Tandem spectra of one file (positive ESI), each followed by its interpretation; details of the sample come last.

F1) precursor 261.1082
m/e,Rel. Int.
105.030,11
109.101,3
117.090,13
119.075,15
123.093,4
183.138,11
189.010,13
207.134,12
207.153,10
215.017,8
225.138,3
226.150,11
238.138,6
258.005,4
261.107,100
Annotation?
The ion is C13H18NaO4+. This ion alone may not settle the call. Retention time: 3.5 min.

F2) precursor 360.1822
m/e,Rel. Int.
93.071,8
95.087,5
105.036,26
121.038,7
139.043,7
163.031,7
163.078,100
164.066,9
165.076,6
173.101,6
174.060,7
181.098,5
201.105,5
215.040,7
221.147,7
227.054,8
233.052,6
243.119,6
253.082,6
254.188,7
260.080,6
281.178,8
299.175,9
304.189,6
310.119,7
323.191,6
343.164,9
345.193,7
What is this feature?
Tentative composition C20H26NO5+. A better scan would help confirm this. Much of the strong signal is not assigned to this ion. Retention time: 3.8 min.

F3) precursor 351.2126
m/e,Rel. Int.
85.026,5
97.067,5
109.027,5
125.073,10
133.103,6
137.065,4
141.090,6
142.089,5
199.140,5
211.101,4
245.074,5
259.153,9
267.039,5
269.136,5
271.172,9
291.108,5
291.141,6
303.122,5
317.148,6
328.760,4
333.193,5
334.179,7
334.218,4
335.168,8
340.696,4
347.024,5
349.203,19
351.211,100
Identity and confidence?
Tentative composition C18H32NaO5+. A better scan would help confirm this. Retention time: 3.9 min.

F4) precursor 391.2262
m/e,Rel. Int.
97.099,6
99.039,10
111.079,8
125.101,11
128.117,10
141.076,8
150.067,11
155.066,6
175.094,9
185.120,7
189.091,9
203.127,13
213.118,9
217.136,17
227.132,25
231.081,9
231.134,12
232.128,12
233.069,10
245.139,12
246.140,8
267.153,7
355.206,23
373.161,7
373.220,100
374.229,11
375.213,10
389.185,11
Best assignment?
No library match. No confident formula. Losses from the precursor: H2O to 373.220, 2 H2O to 355.206. Fragments with one fitting formula: 128.117 C6H14N3+. Retention time: 3.9 min.

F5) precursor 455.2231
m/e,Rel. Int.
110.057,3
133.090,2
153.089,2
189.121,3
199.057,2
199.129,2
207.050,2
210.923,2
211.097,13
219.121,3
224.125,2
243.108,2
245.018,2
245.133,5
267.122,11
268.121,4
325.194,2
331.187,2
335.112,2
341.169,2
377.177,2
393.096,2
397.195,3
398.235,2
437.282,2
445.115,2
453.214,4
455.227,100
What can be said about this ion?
Tentative composition C21H36NaO9+. Retention time: 4.3 min.
Peaks:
- 153.089: C7H14NaO2+
- 199.057: C7H12NaO5+
- 199.129: C9H20NaO3+
- 207.050: C7H11O7+
- 211.097: C11H15O4+
- 219.121: C10H19O5+
- 243.108: C8H19O8+
- 245.133: C19H17+
- 377.177: C15H30NaO9+ (loss of C6H6)
- 455.227: C21H36NaO9+ precursor

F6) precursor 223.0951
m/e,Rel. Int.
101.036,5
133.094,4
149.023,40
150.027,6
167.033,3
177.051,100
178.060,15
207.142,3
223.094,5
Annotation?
The ion is C12H15O4+. A better scan would help confirm this. Much of the strong signal is not assigned to this ion. Retention time: 4.7 min.

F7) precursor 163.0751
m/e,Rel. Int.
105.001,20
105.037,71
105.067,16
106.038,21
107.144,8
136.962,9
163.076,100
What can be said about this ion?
The ion is C10H11O2+. A better scan would help confirm this. Much of the strong signal is not assigned to this ion. Retention time: 4.8 min.

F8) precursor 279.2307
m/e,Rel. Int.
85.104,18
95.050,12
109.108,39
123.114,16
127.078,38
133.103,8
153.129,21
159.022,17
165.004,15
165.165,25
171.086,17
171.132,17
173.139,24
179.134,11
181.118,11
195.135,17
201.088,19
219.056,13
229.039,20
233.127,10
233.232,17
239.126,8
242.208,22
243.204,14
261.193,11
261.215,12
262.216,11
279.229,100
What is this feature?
The ion is C18H31O2+. A better scan would help confirm this. Much of the strong signal is not assigned to this ion. Retention time: 4.9 min.

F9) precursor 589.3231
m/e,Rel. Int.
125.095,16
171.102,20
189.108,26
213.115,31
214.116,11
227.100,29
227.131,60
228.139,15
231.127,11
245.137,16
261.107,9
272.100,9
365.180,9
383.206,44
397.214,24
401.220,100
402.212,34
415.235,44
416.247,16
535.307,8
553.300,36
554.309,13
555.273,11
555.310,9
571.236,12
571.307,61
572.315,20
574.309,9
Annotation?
Tentative composition C29H49O12+. Retention time: 5.1 min.
Peaks:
- 125.095: C8H13O+
- 171.102: C9H15O3+
- 213.115: C11H17O4+
- 245.137: C12H21O5+
- 365.180: C16H29O9+
- 383.206: C20H31O7+
- 401.220: C20H33O8+
- 415.235: C21H35O8+
- 535.307: C26H47O11+ (loss of C3H2O)
- 553.300: C29H45O10+ (loss of 2 H2O)
- 571.307: C29H47O11+ (loss of H2O)

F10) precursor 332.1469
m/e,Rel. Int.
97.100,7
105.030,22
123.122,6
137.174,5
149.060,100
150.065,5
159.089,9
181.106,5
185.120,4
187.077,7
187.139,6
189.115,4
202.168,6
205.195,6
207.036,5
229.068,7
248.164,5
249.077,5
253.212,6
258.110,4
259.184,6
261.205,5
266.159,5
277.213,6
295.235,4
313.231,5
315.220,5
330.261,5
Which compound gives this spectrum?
Tentative composition C18H22NO5+. A better scan would help confirm this. Retention time: 5.1 min.
Peaks:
- 97.100: C7H13+
- 149.060: C9H9O2+
- 187.077: C12H11O2+
- 248.164: C15H22NO2+ (loss of C3O3)
- 249.077: C13H13O5+ (loss of C5H9N)

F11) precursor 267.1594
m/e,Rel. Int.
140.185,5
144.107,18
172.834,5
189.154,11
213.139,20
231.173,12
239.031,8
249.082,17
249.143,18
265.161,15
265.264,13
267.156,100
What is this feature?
Tentative composition C15H23O4+. A better scan would help confirm this. Much of the strong signal is not assigned to this ion. Retention time: 5.2 min.

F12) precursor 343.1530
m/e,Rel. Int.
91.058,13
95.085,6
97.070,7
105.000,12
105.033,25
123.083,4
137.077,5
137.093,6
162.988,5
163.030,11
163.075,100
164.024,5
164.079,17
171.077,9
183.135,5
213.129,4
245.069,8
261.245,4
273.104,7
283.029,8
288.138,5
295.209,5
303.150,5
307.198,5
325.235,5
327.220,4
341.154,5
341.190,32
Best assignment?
Likely Di(propylene glycol) dibenzoate, CC(COCC(C)OC(=O)c1ccccc1)OC(=O)c1ccccc1 or a close isomer (C20H22O5, [M+H]+). Retention time: 5.3 min.
Peaks:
- 95.085: C7H11+
- 105.033: C7H5O+
- 163.075: C10H11O2+
Candidates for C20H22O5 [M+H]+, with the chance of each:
- 0.47 Di(propylene glycol) dibenzoate, CC(COCC(C)OC(=O)c1ccccc1)OC(=O)c1ccccc1
- 0.06 2-(2-benzoyloxypropoxy)propyl benzoate, CC(COC(=O)c1ccccc1)OCC(C)OC(=O)c1ccccc1
- 0.05 3-(3-benzoyloxypropoxy)propyl benzoate, O=C(OCCCOCCCOC(=O)c1ccccc1)c1ccccc1
- 0.42 none of these

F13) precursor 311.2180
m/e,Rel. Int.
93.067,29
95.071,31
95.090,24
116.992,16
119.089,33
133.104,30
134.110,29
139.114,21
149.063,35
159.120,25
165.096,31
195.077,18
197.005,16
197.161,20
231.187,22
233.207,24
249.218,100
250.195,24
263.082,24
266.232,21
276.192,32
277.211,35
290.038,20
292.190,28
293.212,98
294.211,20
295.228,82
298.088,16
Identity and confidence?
Tentative composition C18H31O4+. A better scan would help confirm this. Much of the strong signal is not assigned to this ion. Retention time: 5.4 min.

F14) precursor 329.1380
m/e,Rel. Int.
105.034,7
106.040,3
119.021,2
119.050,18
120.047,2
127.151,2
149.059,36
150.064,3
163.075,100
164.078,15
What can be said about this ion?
Tentatively 2-(2-benzoyloxyethoxy)ethyl 4-methylbenzoate, Cc1ccc(C(=O)OCCOCCOC(=O)c2ccccc2)cc1 (C19H20O5, [M+H]+). Class: Benzene and substituted derivatives. Retention time: 5.8 min.
Peaks:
- 105.034: C7H5O+
- 119.050: C8H7O+
- 149.059: C9H9O2+
- 163.075: C10H11O2+
Candidates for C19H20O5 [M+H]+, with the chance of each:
- 0.61 2-(2-benzoyloxyethoxy)ethyl 4-methylbenzoate, Cc1ccc(C(=O)OCCOCCOC(=O)c2ccccc2)cc1
- 0.39 none of these

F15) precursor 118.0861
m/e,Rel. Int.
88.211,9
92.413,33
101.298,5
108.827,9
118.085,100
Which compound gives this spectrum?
Tentative composition C5H12NO2+. Possibly formed in the source. Retention time: 5.8 min.

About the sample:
Species: Homo sapiens
Acquired on: maXis
Study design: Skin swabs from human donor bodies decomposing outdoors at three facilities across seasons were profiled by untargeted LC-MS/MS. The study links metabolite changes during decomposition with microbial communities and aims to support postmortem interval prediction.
Extract: 80% methanol
Material: skin swab
Treatment: decomposition of donor body outdoors
Clinical group: deceased
Method: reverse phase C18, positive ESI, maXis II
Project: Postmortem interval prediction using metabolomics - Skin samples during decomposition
